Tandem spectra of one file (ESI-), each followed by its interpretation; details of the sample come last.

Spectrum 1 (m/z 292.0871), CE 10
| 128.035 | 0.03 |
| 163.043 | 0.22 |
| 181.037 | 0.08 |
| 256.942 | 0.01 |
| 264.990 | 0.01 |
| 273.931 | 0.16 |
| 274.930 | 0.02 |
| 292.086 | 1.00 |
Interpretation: Best ion formula, uncertain: C11H18NO6S-. Class: Carboxylic acids and derivatives. Confidence 0.67.
Peaks: 128.035 C5H6NO3-; 163.043 C6H11O3S-; 181.037 C8H7NO4-•; 292.086 C11H18NO6S- precursor

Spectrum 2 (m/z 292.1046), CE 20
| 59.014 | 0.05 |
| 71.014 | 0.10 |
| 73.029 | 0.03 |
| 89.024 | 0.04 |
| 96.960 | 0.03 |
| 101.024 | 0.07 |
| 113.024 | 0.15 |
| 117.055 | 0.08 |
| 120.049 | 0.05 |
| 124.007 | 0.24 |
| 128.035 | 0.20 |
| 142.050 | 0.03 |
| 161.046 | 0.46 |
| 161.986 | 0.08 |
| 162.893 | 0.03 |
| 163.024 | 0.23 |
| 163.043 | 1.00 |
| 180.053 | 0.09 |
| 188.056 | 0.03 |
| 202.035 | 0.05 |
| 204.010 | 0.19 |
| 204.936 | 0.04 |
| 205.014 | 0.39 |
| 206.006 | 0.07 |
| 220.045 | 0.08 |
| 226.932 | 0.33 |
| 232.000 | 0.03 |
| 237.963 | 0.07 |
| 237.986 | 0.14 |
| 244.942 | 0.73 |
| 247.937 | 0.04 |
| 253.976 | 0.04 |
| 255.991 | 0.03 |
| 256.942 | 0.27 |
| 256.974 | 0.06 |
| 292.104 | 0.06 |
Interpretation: Best ion formula, uncertain: C11H18NO8-.

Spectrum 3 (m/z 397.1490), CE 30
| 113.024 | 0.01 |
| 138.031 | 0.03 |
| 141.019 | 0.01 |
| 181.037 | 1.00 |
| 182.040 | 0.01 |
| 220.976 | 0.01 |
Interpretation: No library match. No confident formula.

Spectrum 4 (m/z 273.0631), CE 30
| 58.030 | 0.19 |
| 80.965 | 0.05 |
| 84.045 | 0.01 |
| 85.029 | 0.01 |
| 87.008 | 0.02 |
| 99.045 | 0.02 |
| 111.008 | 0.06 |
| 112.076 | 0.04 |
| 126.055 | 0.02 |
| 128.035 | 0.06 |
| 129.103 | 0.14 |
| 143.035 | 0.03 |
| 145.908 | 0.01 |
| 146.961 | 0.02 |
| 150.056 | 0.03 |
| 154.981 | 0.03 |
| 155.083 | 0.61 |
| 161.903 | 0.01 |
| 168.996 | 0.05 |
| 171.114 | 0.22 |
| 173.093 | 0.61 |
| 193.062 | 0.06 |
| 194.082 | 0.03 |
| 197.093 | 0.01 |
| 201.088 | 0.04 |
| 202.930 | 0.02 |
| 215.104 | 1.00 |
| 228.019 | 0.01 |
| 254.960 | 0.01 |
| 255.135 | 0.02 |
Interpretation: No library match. No confident formula. Small ions: 128.035 C5H6NO3-, 111.008 C5H3O3-, 58.030 C2H4NO-.

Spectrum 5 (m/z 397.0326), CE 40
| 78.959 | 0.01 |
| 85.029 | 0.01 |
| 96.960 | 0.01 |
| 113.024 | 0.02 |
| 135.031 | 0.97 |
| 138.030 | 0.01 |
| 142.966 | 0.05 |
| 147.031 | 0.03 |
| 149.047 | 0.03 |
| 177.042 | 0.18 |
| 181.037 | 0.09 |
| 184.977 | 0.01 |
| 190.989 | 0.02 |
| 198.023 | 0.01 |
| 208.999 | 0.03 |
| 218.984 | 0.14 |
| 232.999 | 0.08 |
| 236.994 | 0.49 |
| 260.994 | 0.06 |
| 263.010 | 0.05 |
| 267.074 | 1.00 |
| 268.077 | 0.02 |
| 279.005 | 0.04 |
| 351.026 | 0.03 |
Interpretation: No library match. Tentative formulas, best first: C10H15N4O9P2- (score 0.26, explains 100%).

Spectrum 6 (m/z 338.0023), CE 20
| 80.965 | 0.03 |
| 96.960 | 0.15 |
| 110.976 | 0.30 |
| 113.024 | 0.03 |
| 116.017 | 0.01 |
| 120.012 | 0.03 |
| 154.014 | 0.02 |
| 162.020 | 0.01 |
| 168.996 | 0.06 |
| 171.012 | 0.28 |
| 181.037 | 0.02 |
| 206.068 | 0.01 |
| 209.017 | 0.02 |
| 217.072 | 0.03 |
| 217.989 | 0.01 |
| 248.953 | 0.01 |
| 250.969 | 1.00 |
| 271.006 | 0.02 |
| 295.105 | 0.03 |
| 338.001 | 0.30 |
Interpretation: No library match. Tentative formulas, best first: C10H12NO8S2- (score 0.60, explains 90%). Top candidate: [M-H]- of C10H13NO8S2. Under C10H12NO8S2-: assigned ions: 250.969 C7H7O6S2-, 171.012 C7H7O3S-, 168.996 C7H5O3S-, 110.976 CH3O4S-, 96.960 HO4S-.

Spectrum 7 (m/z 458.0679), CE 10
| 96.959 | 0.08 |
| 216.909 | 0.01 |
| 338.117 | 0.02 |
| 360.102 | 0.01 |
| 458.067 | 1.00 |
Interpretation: Reads as inorganic or metal-containing ion. Confidence 0.80.

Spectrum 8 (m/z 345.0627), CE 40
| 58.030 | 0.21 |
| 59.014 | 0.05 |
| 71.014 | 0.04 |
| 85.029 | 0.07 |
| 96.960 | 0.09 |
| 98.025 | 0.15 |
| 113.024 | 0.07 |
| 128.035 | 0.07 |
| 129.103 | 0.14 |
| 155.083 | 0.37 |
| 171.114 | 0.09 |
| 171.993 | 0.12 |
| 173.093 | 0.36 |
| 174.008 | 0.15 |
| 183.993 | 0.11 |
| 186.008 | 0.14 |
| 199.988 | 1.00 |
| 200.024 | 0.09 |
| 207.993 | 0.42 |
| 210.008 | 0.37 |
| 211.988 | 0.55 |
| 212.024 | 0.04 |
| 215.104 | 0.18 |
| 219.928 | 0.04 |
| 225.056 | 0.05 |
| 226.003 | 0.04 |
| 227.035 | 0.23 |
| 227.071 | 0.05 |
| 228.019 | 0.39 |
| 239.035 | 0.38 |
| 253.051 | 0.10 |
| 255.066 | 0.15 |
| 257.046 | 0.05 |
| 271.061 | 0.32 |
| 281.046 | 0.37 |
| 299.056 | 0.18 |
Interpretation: Ion formula C17H13O8-; adduct and structure open. A better scan would help confirm this. Some main peaks are unassigned, so the spectrum may be mixed.

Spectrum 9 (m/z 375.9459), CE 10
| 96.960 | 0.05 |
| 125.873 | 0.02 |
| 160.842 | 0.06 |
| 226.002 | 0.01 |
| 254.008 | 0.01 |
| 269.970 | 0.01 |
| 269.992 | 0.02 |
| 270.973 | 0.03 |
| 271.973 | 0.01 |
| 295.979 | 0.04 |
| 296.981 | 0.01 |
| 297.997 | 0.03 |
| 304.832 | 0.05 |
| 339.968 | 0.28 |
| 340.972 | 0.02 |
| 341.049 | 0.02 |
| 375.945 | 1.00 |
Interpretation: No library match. No confident formula. Mass differences fit HCl to 339.968, HPO3 to 295.979.

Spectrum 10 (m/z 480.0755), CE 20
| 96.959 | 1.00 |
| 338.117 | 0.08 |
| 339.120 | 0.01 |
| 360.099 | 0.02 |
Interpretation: Reads as inorganic or metal-containing ion. Confidence 0.80.

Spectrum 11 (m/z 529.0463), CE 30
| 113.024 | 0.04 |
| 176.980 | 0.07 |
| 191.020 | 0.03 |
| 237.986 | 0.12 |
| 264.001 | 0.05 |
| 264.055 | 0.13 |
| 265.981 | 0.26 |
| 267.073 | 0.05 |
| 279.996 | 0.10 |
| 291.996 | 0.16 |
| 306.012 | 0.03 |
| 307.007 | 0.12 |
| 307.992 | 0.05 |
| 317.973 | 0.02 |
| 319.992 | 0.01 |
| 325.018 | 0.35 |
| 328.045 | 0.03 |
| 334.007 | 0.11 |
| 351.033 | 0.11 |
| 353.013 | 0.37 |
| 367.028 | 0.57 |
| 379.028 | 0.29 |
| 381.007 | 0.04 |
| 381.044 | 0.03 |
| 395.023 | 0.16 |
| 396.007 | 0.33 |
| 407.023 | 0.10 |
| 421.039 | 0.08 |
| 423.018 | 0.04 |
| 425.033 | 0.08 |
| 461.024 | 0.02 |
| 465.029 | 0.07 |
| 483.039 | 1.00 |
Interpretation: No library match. Tentative formulas, best first: C15H17N2O19- (score 0.23, explains 100%). Mass differences fit CH2O2 to 483.039, C6H8O6 to 353.013.

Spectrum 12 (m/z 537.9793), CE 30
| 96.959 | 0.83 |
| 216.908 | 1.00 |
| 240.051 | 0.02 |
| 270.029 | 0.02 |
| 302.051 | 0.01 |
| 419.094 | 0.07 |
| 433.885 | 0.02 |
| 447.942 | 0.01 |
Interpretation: Reads as inorganic or metal-containing ion. Confidence 0.80.

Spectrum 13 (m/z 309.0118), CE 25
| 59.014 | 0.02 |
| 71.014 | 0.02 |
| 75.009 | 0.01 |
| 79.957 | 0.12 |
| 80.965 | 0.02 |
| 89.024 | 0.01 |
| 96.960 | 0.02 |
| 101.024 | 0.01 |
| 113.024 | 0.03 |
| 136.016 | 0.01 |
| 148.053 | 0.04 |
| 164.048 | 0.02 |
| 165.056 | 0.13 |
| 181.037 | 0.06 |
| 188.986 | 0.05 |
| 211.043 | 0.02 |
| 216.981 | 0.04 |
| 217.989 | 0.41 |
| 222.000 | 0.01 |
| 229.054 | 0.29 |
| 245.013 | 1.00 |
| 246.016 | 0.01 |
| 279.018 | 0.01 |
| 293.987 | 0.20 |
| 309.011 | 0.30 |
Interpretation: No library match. Tentative formulas, best first: C10H13O7S2- (score 0.10, explains 98%). Mass differences fit SO3 to 229.054.

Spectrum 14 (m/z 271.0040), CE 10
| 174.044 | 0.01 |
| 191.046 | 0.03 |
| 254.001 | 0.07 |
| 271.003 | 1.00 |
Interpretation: Best ion formula, uncertain: C9H7N2O6S-. Confidence 0.72.
Peaks: 174.044 C9H6N2O2-•; 191.046 C9H7N2O3- loss of SO3; 254.001 C9H6N2O5S-•; 271.003 C9H7N2O6S- precursor

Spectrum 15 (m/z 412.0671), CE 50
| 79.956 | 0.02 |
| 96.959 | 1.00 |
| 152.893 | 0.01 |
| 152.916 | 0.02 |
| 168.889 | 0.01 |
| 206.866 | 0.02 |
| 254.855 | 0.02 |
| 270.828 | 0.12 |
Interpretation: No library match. Tentative formulas, best first: C24H14NO4S- (score 0.15, explains 48%).

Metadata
Source given for the study: Homo sapiens
Title: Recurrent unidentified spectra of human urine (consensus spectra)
